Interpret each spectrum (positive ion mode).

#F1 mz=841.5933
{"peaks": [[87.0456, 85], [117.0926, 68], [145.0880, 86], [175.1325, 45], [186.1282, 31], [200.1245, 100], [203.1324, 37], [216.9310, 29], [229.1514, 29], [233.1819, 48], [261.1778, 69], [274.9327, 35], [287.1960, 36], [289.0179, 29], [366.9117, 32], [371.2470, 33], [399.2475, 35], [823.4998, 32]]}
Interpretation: No annotation. Observed at 614 s.

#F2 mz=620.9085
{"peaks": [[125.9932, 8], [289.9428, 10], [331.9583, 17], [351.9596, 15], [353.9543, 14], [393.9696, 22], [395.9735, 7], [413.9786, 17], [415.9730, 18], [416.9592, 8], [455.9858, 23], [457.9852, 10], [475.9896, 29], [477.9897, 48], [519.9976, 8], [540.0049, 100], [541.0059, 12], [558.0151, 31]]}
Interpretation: Reads as inorganic or metal-containing ion. Observed at 208 s.

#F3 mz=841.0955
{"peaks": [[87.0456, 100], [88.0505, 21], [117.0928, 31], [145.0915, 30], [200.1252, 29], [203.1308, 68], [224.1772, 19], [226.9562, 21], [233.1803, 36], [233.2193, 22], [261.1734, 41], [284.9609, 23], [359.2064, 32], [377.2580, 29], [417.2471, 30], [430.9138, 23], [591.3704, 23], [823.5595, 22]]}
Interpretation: Unknown. Observed at 615 s.

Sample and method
Instrument: maXis
Method: RPLC positive mode, maXis impact HD
Run type: blank
Title: human breast milk metabolomics (positive mode)
Accession: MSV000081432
